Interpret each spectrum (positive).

{"spectrum_id": "F1", "precursor_charge": "1+", "prec_mz": 460.3123, "moz": [89.0597,133.0860,177.1125,87.0442,304.3412,131.0708,103.0385,104.9978], "rel": [1.00,0.87,0.17,0.07,0.07,0.05,0.04,0.04], "ion": ["C4H9O2+","C6H13O3+","C8H17O4+","C4H7O2+","","C6H11O3+","C4H7O3+",""]}
Interpretation: [M+NH4]+ of C20H42O10; best candidate, uncertain: PEG-10EO, CCOCCOCCOCCOCCOCCOCCOCCOCCOCCO. Confidence 0.52. tR 97 s.
Ranked candidates for C20H42O10 [M+NH4]+: PEG-10EO, CCOCCOCCOCCOCCOCCOCCOCCOCCOCCO: 0.52; other: 0.48

{"spectrum_id": "F2", "precursor_charge": "1+", "prec_mz": 240.1806, "moz": [195.1228,133.0862,89.0599,177.1116,151.0963], "rel": [1.00,0.43,0.43,0.05,0.04], "ion": ["C8H19O5+","","C4H9O2+","C8H17O4+","C6H15O4+ (piece *OCCOCCOCCO)"]}
Interpretation: Likely 3,6,9,12-Tetraoxatetradecan-1-ol, CCOCCOCCOCCOCCO (C10H22O5, [M+NH4]+). Confidence 0.73. tR 98 s.
Ranked candidates for C10H22O5 [M+NH4]+: 3,6,9,12-Tetraoxatetradecan-1-ol, CCOCCOCCOCCOCCO: 0.73; other: 0.27

{"spectrum_id": "F3", "precursor_charge": "1+", "prec_mz": 471.4163, "moz": [215.1754,471.4156,60.0446,300.2889,453.4033,214.8979,282.2796,435.3944], "rel": [1.00,0.75,0.23,0.21,0.17,0.15,0.12,0.07], "ion": ["C11H23N2O2+","C27H55N2O4+ (precursor)","C2H6NO+","C18H38NO2+","C27H53N2O3+","","C18H36NO+","C27H51N2O2+"]}
Interpretation: Tentative composition C27H55N2O4+. Confidence 0.59. tR 101 s.

{"spectrum_id": "F4", "precursor_charge": "1+", "prec_mz": 548.3649, "moz": [89.0598,133.0863,211.0405,177.1120,304.3621,304.3257,87.0442,335.7983,316.3596,77.0919], "rel": [1.00,0.70,0.69,0.26,0.12,0.10,0.09,0.07,0.06,0.05], "ion": ["C4H9O2+","C6H13O3+","","C8H17O4+","","","C4H7O2+","","",""]}
Interpretation: C24H54NO12+; most likely C24H50O12 as [M+NH4]+. No structure assigned. Likely class: Organooxygen compounds. Confidence 0.89. tR 106 s.
Ranked candidates for C24H50O12 [M+NH4]+: CCOCCOCCOCCOCCOCCOCCOCCOCCOCCOCCOCCO (in silico): 0.13; other: 0.87

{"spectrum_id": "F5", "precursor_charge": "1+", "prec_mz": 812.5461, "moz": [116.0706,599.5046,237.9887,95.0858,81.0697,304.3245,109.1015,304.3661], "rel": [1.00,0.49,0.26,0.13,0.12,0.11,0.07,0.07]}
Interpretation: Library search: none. No confident formula. By mass alone: 116.0706 C5H10NO2+, 109.1015 C8H13+, 95.0858 C7H11+, 81.0697 C6H9+. tR 111 s.

{"spectrum_id": "F6", "precursor_charge": "1+", "prec_mz": 592.3913, "moz": [89.0598,133.0862,211.1417,177.1118,304.3503,211.1168,87.0442,103.0757,549.4147,153.1694], "rel": [1.00,0.75,0.53,0.25,0.22,0.20,0.11,0.08,0.07,0.07], "ion": ["C4H9O2+","C6H13O3+","","C8H17O4+","","C8H19O6+","C4H7O2+","C5H11O2+","",""]}
Interpretation: C26H58NO13+; most likely C26H54O13 as [M+NH4]+. No structure assigned. Confidence 0.78. tR 112 s.
Ranked candidates for C26H54O13 [M+NH4]+: CCOCCOCCOCCOCCOCCOCCOCCOCCOCCOCCOCCOCCO: 0.16; OCCOCCOCCOCCOCCOCCCCOCCOCCOCCOCCOCCOCCO: 0.09; other: 0.75

{"spectrum_id": "F7", "precursor_charge": "1+", "prec_mz": 793.5714, "moz": [577.5191,102.0551,265.2514], "rel": [1.00,0.16,0.07], "ion": ["C37H69O4+","C4H8NO2+","C18H33O+"]}
Interpretation: Tentatively the lipid PS 35:1 (C41H78NO10P, [M+NH4]+). This ion alone may not settle the call. Confidence 0.51. tR 112 s.

{"spectrum_id": "F8", "prec_mz": 774.5292, "moz": [575.5043,102.0550,95.0857,109.1013,81.0701,83.0855,123.1172,239.2372], "rel": [1.00,0.29,0.12,0.09,0.07,0.06,0.06,0.06], "ion": ["C37H67O4+","C4H8NO2+","C7H11+","C8H13+","C6H9+","C6H11+","C9H15+","C16H31O+"]}
Interpretation: C41H77NO10P+; most likely C41H76NO10P as [M+H]+. No structure assigned. Confidence 0.92. tR 112 s.
Ranked candidates for C41H76NO10P [M+H]+: CCCCCC=CCC=CCCCCCCCC(=O)OC(COC(=O)CCCCCCCCCCCCCCC)COP(=O)(O)OCCNCC(=O)O: 0.30; CCCCCC=CCC=CCCCCCCCC(=O)OCC(COP(=O)(O)OCCNCC(=O)O)OC(=O)CCCCCCCCCCCCCCC (in silico): 0.03; other: 0.67

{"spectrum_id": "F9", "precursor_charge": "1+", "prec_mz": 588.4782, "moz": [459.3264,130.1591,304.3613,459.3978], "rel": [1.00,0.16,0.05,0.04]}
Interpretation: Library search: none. Candidate ion formulas, none certain: C40H62NO2+ (score 0.86, explains 71%). Assuming C40H62NO2+: fragment formulas: 459.3978 C34H51+, 459.3264 C32H43O2+, 130.1591 C8H20N+. tR 129 s.

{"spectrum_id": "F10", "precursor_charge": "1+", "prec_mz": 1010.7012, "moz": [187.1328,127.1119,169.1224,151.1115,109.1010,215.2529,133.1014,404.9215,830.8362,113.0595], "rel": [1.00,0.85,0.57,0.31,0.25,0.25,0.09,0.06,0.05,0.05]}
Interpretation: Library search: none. No confident formula. By mass alone: 133.1014 C10H13+, 127.1119 C8H15O+, 109.1010 C8H13+. tR 132 s.

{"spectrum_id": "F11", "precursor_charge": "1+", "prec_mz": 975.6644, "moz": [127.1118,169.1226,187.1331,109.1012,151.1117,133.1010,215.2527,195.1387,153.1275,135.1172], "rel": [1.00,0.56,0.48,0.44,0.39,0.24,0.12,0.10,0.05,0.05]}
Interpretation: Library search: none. No confident formula. By mass alone: 169.1226 C10H17O2+, 133.1010 C10H13+, 109.1012 C8H13+. tR 133 s.

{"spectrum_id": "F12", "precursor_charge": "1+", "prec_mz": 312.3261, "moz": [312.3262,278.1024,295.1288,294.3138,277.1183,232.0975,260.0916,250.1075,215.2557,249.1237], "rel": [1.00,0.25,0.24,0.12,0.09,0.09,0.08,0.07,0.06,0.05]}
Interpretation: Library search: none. No confident formula. tR 134 s.

{"spectrum_id": "F13", "precursor_charge": "1+", "prec_mz": 300.2898, "moz": [74.0601,300.2890,270.2779,282.2788,215.2551,244.2629,89.0599], "rel": [1.00,0.81,0.34,0.33,0.13,0.08,0.05], "ion": ["C3H8NO+","C18H38NO2+ (precursor)","","C18H36NO+","","C15H34NO+",""]}
Interpretation: C18H38NO2+; most likely C18H37NO2 as [M+H]+. No structure assigned. Confidence 0.70. tR 137 s.

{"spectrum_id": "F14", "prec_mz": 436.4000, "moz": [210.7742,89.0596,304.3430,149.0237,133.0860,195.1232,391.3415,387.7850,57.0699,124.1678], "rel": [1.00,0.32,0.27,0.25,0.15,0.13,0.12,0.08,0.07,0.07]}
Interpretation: C24H54NO5+; most likely C24H50O5 as [M+NH4]+. No structure assigned. tR 139 s.

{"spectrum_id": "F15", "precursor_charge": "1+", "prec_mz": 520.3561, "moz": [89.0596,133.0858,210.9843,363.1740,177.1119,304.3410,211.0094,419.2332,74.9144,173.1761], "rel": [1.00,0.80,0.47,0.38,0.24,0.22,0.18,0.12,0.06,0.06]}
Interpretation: Tentative composition C30H51NO4P+. tR 141 s.

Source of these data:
Source: Komagataella phaffii
Instrument: Q Exactive HF
Run details: method: 2D HILIC-RP LC-MS/MS, positive mode, Q Exactive HF, data-dependent; material: yeast cells lipid extract
Project: Komagataella phaffii lipids 2D RP HILIC
